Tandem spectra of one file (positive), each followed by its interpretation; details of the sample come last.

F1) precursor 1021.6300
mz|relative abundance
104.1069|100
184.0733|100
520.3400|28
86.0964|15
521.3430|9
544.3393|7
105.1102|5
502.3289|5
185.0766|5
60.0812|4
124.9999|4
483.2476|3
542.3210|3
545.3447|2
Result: By mass alone: 104.1069 C5H14NO+, 86.0964 C5H12N+. Often a marker: 104.1069 (choline); isomers are possible. Formula: undetermined. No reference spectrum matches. Elutes at 5.0 min.

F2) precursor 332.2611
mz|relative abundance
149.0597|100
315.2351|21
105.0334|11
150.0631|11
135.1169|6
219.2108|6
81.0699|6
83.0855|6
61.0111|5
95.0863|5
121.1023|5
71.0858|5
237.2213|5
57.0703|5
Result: Precursor loses NH3 to 315.2351. By mass alone: 95.0863 C7H11+, 83.0855 C6H11+, 81.0699 C6H9+. Ranked ion formulas (unconfirmed): C18H38NO2S+ (84% of fragment height). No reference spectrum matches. Elutes at 4.9 min.

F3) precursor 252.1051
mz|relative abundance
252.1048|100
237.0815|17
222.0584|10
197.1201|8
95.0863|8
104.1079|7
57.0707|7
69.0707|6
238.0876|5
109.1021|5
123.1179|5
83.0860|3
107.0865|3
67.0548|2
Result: By mass alone: 123.1179 C9H15+, 109.1021 C8H13+, 107.0865 C8H11+, 95.0863 C7H11+, 83.0860 C6H11+, 69.0707 C5H9+, 67.0548 C5H7+, 57.0707 C4H9+. Formula: undetermined. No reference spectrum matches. Elutes at 5.0 min.

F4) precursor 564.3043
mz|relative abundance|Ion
104.1069|100|C5H14NO+
505.2328|26|C25H39NaO7P+
146.9818|17|C2H5NaO4P+
86.0964|16|C5H12N+
506.2353|11|
184.0761|9|C12H10NO+
105.1115|7|
Result: Tentatively the lipid LPC 20:5 (C28H48NO7P, [M+Na]+). Estimated probability 0.66. Elutes at 4.9 min.

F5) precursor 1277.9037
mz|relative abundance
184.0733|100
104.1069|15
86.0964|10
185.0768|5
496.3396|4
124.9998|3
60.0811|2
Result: By mass alone: 104.1069 C5H14NO+, 86.0964 C5H12N+. Often a marker: 104.1069 (choline); isomers are possible. Formula: undetermined. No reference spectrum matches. Elutes at 5.1 min.

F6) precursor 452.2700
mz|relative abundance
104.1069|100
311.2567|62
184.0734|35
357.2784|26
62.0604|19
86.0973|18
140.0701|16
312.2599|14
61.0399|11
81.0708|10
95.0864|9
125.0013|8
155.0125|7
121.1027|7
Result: By mass alone: 104.1069 C5H14NO+, 95.0864 C7H11+, 86.0973 C5H12N+, 81.0708 C6H9+, 62.0604 C2H8NO+. Often a marker: 104.1069 (choline); isomers are possible. Formula: undetermined. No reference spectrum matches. Elutes at 4.9 min.

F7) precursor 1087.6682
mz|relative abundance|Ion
104.1069|100|C5H14NO+
184.0733|95|C5H15NO4P+
86.0964|18|C5H12N+
544.3399|11|
520.3402|6|
124.9998|5|C2H6O4P+
105.1102|5|
60.0811|5|C3H10N+
568.3387|5|
185.0768|5|
545.3429|3|
Result: Ion formula probably C56H101N2O14P2+. Estimated probability 0.59. Elutes at 5.0 min.

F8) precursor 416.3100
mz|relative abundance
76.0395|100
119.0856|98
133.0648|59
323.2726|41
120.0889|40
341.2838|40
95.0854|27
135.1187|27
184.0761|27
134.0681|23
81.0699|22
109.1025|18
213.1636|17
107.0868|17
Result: By mass alone: 119.0856 C9H11+, 95.0854 C7H11+, 81.0699 C6H9+, 76.0395 C2H6NO2+. Formula: undetermined. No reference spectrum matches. Elutes at 5.0 min.

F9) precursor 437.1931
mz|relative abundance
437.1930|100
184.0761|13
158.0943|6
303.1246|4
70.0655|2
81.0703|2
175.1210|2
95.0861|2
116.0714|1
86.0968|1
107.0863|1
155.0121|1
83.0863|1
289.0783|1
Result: By mass alone: 116.0714 C5H10NO2+, 107.0863 C8H11+, 95.0861 C7H11+, 86.0968 C5H12N+, 83.0863 C6H11+, 81.0703 C6H9+, 70.0655 C4H8N+. Often a marker: 70.0655 (proline immonium); isomers are possible. Formula: undetermined. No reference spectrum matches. Elutes at 5.0 min.

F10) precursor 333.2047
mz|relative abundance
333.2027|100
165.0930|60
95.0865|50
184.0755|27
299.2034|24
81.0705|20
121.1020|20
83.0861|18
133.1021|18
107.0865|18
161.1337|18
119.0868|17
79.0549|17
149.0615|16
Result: By mass alone: 133.1021 C10H13+, 121.1020 C9H13+, 107.0865 C8H11+, 95.0865 C7H11+, 83.0861 C6H11+, 81.0705 C6H9+, 79.0549 C6H7+. Formula: undetermined. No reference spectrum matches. Elutes at 5.0 min.

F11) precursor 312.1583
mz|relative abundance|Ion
227.0701|100|C14H11O3+ (*C(=O)C=CC=CC=Cc1ccc2c(c1)OCO2)
112.0757|55|C6H10NO+ (*C(=O)N1CCCCC1)
169.0647|45|C12H9O+
197.0599|19|C13H9O2+
199.0758|18|C13H11O2+ (*C=CC=CC=Cc1ccc2c(c1)OCO2)
69.0701|17|C5H9+
312.1583|17|precursor
228.0735|15|
141.0699|13|C11H9+
86.0965|9|C5H12N+ (*N1CCCCC1)
268.1001|8|
84.0816|7|C5H10N+ tetrahydropyridinium (piperidine type)
286.1114|7|
73.0293|7|C3H5O2+
Result: Likely Piperettine, O=C(C=CC=CC=Cc1ccc2c(c1)OCO2)N1CCCCC1 (C19H21NO3, [M+H]+). Class: Benzodioxoles. Estimated probability 0.71. Elutes at 4.9 min.
Ranked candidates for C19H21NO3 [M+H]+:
Piperettine, O=C(C=CC=CC=Cc1ccc2c(c1)OCO2)N1CCCCC1 71%
something else 29%

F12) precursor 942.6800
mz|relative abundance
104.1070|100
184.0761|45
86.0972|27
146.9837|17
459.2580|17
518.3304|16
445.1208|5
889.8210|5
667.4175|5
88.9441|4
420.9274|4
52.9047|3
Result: By mass alone: 104.1070 C5H14NO+, 86.0972 C5H12N+. Often a marker: 104.1070 (choline); isomers are possible. Formula: undetermined. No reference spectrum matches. Elutes at 5.1 min.

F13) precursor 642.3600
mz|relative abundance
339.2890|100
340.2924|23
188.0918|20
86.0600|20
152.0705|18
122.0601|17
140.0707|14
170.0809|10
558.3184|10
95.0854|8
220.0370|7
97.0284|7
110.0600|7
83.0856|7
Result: By mass alone: 95.0854 C7H11+, 86.0600 C4H8NO+, 83.0856 C6H11+. Formula: undetermined. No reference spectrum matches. Elutes at 5.1 min.

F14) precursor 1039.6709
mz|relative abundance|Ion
184.0732|100|C5H15NO4P+
104.1068|93|C5H14NO+
520.3397|26|
86.0963|16|C5H12N+
521.3431|8|
124.9998|5|C2H6O4P+
185.0768|5|
502.3293|5|
60.0811|4|C3H10N+
105.1101|4|
Result: Ion formula probably C52H101N2O14P2+. Class: Glycerophospholipids. Estimated probability 0.84. Elutes at 5.0 min.

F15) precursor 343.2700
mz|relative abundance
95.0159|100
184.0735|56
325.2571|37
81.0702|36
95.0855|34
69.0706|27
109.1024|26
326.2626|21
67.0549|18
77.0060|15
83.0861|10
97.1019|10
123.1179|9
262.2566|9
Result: By mass alone: 123.1179 C9H15+, 97.1019 C7H13+, 95.0855 C7H11+, 83.0861 C6H11+, 81.0702 C6H9+, 69.0706 C5H9+, 67.0549 C5H7+. Formula: undetermined. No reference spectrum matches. Elutes at 4.9 min.

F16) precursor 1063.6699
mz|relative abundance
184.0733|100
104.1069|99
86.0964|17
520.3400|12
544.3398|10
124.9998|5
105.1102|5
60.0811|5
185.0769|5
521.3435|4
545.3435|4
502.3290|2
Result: By mass alone: 104.1069 C5H14NO+, 86.0964 C5H12N+. Often a marker: 104.1069 (choline); isomers are possible. Formula: undetermined. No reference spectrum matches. Elutes at 5.0 min.

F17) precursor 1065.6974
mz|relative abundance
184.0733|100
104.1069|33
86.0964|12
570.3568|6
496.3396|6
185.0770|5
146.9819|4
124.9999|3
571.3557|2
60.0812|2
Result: By mass alone: 104.1069 C5H14NO+, 86.0964 C5H12N+. Often a marker: 104.1069 (choline); isomers are possible. Formula: undetermined. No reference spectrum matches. Elutes at 5.1 min.

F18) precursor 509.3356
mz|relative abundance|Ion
184.0733|100|C5H15NO4P+
86.0964|12|C5H12N+
104.1070|10|C5H14NO+
185.0768|5|
124.9998|5|C2H6O4P+
60.0811|3|
Result: The ion is C24H50N2O7P+. A better scan would help confirm this. Estimated probability 0.93. Elutes at 4.9 min.
Ranked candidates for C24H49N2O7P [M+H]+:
CCCCCCCCCCCCCCCC(=O)NC(COP(=O)([O-])OCC[N+](C)(C)C)C(=O)O 11%
something else 89%

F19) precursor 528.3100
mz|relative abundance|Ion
104.1069|100|C5H14NO+
89.0596|30|
184.0735|26|C5H15NO4P+
389.3046|24|C25H41O3+
387.2889|23|C25H39O3+
62.0604|18|C2H8NO+
86.0965|17|C5H12N+
133.0858|15|
81.0698|12|C6H9+
67.0545|10|C5H7+
71.0858|10|C5H11+
93.0700|9|C7H9+
95.0854|9|C7H11+
85.1014|9|C6H13+
Result: Ion formula probably C27H47NO7P+. Class: Glycerophospholipids. A better scan would help confirm this. Estimated probability 0.89. Elutes at 5.1 min.

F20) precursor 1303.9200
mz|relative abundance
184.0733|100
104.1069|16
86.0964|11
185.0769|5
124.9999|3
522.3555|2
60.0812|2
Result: By mass alone: 104.1069 C5H14NO+, 86.0964 C5H12N+. Often a marker: 104.1069 (choline); isomers are possible. Formula: undetermined. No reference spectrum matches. Elutes at 5.1 min.

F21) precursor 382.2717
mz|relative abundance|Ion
284.2941|100|C18H38NO+
266.2837|82|
81.0699|34|C6H9+
95.0855|32|C7H11+
184.0759|29|
265.2711|28|
285.2972|24|
109.1025|19|
267.2877|18|
83.0862|17|C6H11+
69.0707|16|C5H9+
97.1020|16|C7H13+
67.0550|15|C5H7+
85.0291|14|C4H5O2+
Result: Likely the lipid SPBP 18:0;O2 (C18H40NO5P, [M+H]+). Estimated probability 0.89. Elutes at 4.9 min.

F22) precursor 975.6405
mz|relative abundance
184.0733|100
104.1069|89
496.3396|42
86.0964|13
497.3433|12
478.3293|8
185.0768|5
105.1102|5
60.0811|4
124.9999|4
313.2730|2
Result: By mass alone: 104.1069 C5H14NO+, 86.0964 C5H12N+. Often a marker: 104.1069 (choline); isomers are possible. Formula: undetermined. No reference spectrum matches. Elutes at 5.1 min.

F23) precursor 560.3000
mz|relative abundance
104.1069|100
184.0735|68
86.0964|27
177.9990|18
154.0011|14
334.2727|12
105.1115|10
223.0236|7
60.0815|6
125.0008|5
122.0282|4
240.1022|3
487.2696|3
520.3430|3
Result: By mass alone: 104.1069 C5H14NO+, 86.0964 C5H12N+, 60.0815 C3H10N+. Often a marker: 104.1069 (choline); isomers are possible. Formula: undetermined. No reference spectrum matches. Elutes at 5.0 min.

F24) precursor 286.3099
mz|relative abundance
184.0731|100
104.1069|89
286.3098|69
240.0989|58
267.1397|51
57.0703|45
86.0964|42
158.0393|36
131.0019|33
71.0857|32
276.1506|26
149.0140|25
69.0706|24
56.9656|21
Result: By mass alone: 104.1069 C5H14NO+, 86.0964 C5H12N+, 71.0857 C5H11+, 69.0706 C5H9+, 57.0703 C4H9+. Often a marker: 104.1069 (choline); isomers are possible. Formula: undetermined. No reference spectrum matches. Elutes at 4.9 min.

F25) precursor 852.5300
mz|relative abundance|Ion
104.1070|100|C5H14NO+
184.0736|45|
483.2487|34|
542.3211|31|
86.0965|20|C5H12N+
146.9837|15|C4H4O4P+
543.3354|10|
484.2618|8|C19H44NNaO9P+
105.1110|2|
Result: Ion formula probably C44H80NNaO11P+. A better scan would help confirm this. Estimated probability 0.72. Elutes at 5.0 min.

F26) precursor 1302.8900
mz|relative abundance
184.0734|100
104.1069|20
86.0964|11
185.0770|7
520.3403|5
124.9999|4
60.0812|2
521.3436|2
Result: By mass alone: 104.1069 C5H14NO+, 86.0964 C5H12N+. Often a marker: 104.1069 (choline); isomers are possible. Formula: undetermined. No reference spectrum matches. Elutes at 5.0 min.

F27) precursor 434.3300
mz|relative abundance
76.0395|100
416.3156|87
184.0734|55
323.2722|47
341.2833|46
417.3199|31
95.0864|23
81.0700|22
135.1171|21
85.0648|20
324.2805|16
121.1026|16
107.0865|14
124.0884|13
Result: By mass alone: 135.1171 C10H15+, 107.0865 C8H11+, 95.0864 C7H11+, 81.0700 C6H9+, 76.0395 C2H6NO2+. Formula: undetermined. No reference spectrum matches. Elutes at 5.0 min.

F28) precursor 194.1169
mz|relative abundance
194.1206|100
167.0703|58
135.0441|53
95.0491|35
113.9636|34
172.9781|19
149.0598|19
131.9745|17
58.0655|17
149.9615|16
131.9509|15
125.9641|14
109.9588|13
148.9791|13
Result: Precursor loses C2H7N to 149.0598, C3H9N to 135.0441. By mass alone: 58.0655 C3H8N+. Formula: undetermined. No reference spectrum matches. Elutes at 4.8 min.

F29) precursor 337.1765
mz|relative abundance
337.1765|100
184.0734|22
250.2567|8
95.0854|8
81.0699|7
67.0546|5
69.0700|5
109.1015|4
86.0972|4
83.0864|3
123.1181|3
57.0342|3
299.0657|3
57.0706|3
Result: By mass alone: 109.1015 C8H13+, 95.0854 C7H11+, 86.0972 C5H12N+, 83.0864 C6H11+, 81.0699 C6H9+, 69.0700 C5H9+, 67.0546 C5H7+, 57.0706 C4H9+, 57.0342 C3H5O+. Formula: undetermined. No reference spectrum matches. Elutes at 4.9 min.

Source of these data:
Organism or sample type: Homo sapiens
Mass spectrometer: Q Exactive
Preparation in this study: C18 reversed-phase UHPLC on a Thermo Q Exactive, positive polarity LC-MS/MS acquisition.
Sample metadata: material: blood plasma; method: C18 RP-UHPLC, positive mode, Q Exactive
Dataset: ONR HumanStudy
Keywords: Sleep
